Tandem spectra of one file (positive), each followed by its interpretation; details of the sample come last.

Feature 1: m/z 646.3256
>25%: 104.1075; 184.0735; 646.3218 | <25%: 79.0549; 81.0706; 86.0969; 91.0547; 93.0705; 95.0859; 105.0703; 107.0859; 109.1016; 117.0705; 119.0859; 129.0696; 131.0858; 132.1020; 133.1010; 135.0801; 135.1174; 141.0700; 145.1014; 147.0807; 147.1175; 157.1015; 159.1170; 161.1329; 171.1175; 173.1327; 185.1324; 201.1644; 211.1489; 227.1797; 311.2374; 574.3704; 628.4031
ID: Low-mass fragments fit 173.1327 C13H17+, 171.1175 C13H15+, 161.1329 C12H17+, 159.1170 C12H15+, 157.1015 C12H13+, 147.1175 C11H15+, 147.0807 C10H11O+, 141.0700 C11H9+, 135.1174 C10H15+, 132.1020 C6H14NO2+, 131.0858 C10H11+, 119.0859 C9H11+, 117.0705 C9H9+, 109.1016 C8H13+, 107.0859 C8H11+, 105.0703 C8H9+, 104.1075 C5H14NO+, 95.0859 C7H11+, 93.0705 C7H9+, 91.0547 C7H7+, 86.0969 C5H12N+, 81.0706 C6H9+, 79.0549 C6H7+. Commonly read as 104.1075 (choline), 91.0547 (benzyl or tropylium), though other structures fit. RT = 10.2 min

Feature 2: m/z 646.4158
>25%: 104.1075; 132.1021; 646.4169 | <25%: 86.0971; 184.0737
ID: Low-mass fragments fit 132.1021 C6H14NO2+, 104.1075 C5H14NO+, 86.0971 C5H12N+. Commonly read as 104.1075 (choline), though other structures fit. Tentative formulas, best first: C33H60NO11+ (97% of fragment height). RT = 10.3 min

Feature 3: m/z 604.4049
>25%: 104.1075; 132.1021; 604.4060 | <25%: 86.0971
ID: Low-mass fragments fit 132.1021 C6H14NO2+, 104.1075 C5H14NO+, 86.0971 C5H12N+. Commonly read as 104.1075 (choline), though other structures fit. Tentative formulas, best first: C31H58NO10+ (94% of fragment height). RT = 10.3 min

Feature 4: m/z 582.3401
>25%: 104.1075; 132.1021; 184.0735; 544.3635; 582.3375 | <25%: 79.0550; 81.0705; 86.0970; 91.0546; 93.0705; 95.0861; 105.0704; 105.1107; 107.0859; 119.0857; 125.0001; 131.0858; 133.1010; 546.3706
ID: Low-mass fragments fit 132.1021 C6H14NO2+, 104.1075 C5H14NO+, 93.0705 C7H9+, 86.0970 C5H12N+. Commonly read as 104.1075 (choline), though other structures fit. RT = 10.3 min

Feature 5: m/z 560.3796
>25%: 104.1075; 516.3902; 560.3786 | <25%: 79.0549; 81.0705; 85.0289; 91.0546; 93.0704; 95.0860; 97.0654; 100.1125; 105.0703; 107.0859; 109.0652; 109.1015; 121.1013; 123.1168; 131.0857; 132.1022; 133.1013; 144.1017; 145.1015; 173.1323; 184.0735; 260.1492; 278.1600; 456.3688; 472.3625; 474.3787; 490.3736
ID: Tentative formulas, best first: C29H54NO9+ (83% of fragment height). If C29H54NO9+: fragments: 516.3902 C28H54NO7+, 456.3688 C26H50NO5+, 278.1600 C12H24NO6+, 144.1017 C7H14NO2+, 132.1022 C6H14NO2+, 109.1015 C8H13+, 107.0859 C8H11+, 105.0703 C8H9+, 104.1075 C5H14NO+, 100.1125 C6H14N+, 95.0860 C7H11+, 85.0289 C4H5O2+, 81.0705 C6H9+. RT = 10.4 min

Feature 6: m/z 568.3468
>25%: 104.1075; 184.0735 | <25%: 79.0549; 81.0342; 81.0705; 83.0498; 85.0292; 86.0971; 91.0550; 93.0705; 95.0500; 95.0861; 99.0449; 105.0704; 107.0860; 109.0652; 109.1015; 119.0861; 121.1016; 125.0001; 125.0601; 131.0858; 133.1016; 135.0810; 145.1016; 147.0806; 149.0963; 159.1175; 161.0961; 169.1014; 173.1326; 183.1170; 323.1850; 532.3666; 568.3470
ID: Low-mass fragments fit 159.1175 C12H15+, 131.0858 C10H11+, 119.0861 C9H11+, 107.0860 C8H11+, 105.0704 C8H9+, 104.1075 C5H14NO+, 95.0861 C7H11+, 93.0705 C7H9+, 91.0550 C7H7+, 86.0971 C5H12N+, 81.0705 C6H9+, 79.0549 C6H7+. Commonly read as 104.1075 (choline), though other structures fit. Tentative formulas, best first: C30H50NO9+ (96% of fragment height). RT = 10.4 min

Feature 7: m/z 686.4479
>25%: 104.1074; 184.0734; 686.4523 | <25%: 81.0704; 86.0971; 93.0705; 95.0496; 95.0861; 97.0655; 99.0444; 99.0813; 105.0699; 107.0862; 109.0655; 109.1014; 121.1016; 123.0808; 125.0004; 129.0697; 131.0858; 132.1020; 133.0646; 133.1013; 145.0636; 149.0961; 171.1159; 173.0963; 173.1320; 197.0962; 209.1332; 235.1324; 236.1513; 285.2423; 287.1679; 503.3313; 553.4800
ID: Low-mass fragments fit 133.1013 C10H13+, 132.1020 C6H14NO2+, 131.0858 C10H11+, 123.0808 C8H11O+, 121.1016 C9H13+, 109.1014 C8H13+, 109.0655 C7H9O+, 107.0862 C8H11+, 104.1074 C5H14NO+, 99.0444 C5H7O2+, 95.0861 C7H11+, 95.0496 C6H7O+, 93.0705 C7H9+, 86.0971 C5H12N+, 81.0704 C6H9+. Commonly read as 104.1074 (choline), though other structures fit. RT = 10.4 min

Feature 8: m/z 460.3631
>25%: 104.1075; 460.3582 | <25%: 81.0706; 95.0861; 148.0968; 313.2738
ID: Low-mass fragments fit 148.0968 C6H14NO3+, 104.1075 C5H14NO+. Commonly read as 104.1075 (choline), though other structures fit. Tentative formulas, best first: C25H50NO6+ (80% of fragment height). RT = 10.5 min

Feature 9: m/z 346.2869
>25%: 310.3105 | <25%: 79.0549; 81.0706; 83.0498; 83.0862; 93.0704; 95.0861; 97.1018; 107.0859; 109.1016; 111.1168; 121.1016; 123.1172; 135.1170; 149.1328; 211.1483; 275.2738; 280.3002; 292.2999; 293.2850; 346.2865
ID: Neutral losses: HCl to 310.3105. Low-mass fragments fit 149.1328 C11H17+, 135.1170 C10H15+, 123.1172 C9H15+, 121.1016 C9H13+, 109.1016 C8H13+, 107.0859 C8H11+, 97.1018 C7H13+, 95.0861 C7H11+, 93.0704 C7H9+, 83.0862 C6H11+, 83.0498 C5H7O+, 81.0706 C6H9+, 79.0549 C6H7+. RT = 10.5 min

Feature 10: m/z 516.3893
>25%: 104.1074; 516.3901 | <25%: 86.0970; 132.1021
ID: [M+H]+ of C28H53NO7; a weak lead is LDGCC 18:1, CCCCCCCCC=CCCCCCCCC(=O)OCC(O)COC(OCC[N+](C)(C)C)C(=O)[O-] or something close to it. RT = 10.5 min.
Candidates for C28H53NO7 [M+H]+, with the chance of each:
  0.63 LDGCC 18:1, CCCCCCCCC=CCCCCCCCC(=O)OCC(O)COC(OCC[N+](C)(C)C)C(=O)[O-]
  0.37 something else
Peak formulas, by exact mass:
  104.1074 C5H14NO+
  132.1021 C6H14NO2+
  516.3901 precursor

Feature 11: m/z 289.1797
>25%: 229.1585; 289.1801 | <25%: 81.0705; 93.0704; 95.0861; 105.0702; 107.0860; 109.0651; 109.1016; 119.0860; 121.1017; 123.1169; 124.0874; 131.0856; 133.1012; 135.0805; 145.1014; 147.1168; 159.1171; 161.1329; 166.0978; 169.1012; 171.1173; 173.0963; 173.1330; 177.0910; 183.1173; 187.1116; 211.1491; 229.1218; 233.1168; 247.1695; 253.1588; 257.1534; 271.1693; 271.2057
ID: Ion formula C18H25O3+; adduct and structure open. RT = 10.5 min.
Peak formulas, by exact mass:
  81.0705 C6H9+
  93.0704 C7H9+ (loss of C11H16O3)
  95.0861 C7H11+ (loss of C11H14O3)
  105.0702 C8H9+ (loss of C10H16O3)
  107.0860 C8H11+ (loss of C10H14O3)
  109.0651 C7H9O+ (loss of C11H16O2)
  109.1016 C8H13+ (loss of C10H12O3)
  119.0860 C9H11+ (loss of C9H14O3)
  121.1017 C9H13+ (loss of C9H12O3)
  123.1169 C9H15+ (loss of C9H10O3)
  131.0856 C10H11+ (loss of C8H14O3)
  133.1012 C10H13+ (loss of C8H12O3)
  135.0805 C9H11O+ (loss of C9H14O2)
  147.1168 C11H15+ (loss of C7H10O3)
  159.1171 C12H15+ (loss of C6H10O3)
  161.1329 C12H17+ (loss of C6H8O3)
  169.1012 C13H13+ (loss of C5H12O3)
  171.1173 C13H15+ (loss of C5H10O3)
  173.0963 C12H13O+ (loss of C6H12O2)
  173.1330 C13H17+ (loss of C5H8O3)
  177.0910 C11H13O2+ (loss of C7H12O)
  183.1173 C14H15+ (loss of C4H10O3)
  187.1116 C13H15O+ (loss of C5H10O2)
  211.1491 C16H19+ (loss of C2H6O3)
  247.1695 C16H23O2+ (loss of C2H2O)
  253.1588 C18H21O+ (loss of 2 H2O)
  271.1693 C18H23O2+ (loss of H2O)
  289.1801 precursor

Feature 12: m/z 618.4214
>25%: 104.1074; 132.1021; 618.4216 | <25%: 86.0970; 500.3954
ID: Low-mass fragments fit 132.1021 C6H14NO2+, 104.1074 C5H14NO+, 86.0970 C5H12N+. Commonly read as 104.1074 (choline), though other structures fit. Tentative formulas, best first: C32H60NO10+ (96% of fragment height). RT = 10.6 min

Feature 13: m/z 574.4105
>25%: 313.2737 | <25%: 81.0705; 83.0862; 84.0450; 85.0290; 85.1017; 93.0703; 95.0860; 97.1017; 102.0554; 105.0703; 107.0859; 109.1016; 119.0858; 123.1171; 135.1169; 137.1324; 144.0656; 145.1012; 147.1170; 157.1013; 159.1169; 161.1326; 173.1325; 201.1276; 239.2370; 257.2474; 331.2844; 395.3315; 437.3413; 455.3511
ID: Ion formula C34H56NO6+; adduct and structure open. This ion alone may not settle the call. RT = 10.7 min

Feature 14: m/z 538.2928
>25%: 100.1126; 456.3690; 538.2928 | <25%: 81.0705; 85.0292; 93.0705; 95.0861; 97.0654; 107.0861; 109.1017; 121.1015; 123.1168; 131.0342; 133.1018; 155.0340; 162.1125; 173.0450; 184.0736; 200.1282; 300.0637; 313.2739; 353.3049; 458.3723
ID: Low-mass fragments fit 100.1126 C6H14N+, 97.0654 C6H9O+, 95.0861 C7H11+, 81.0705 C6H9+. RT = 10.8 min

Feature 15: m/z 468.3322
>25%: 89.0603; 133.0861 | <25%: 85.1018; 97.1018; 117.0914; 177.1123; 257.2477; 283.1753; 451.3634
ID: Tentative composition C26H46NO6+. RT = 10.8 min.
Peak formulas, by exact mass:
  85.1018 C6H13+
  257.2477 C16H33O2+

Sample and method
Source given for the study: environmental samples
Acquired on: Q Exactive
Preparation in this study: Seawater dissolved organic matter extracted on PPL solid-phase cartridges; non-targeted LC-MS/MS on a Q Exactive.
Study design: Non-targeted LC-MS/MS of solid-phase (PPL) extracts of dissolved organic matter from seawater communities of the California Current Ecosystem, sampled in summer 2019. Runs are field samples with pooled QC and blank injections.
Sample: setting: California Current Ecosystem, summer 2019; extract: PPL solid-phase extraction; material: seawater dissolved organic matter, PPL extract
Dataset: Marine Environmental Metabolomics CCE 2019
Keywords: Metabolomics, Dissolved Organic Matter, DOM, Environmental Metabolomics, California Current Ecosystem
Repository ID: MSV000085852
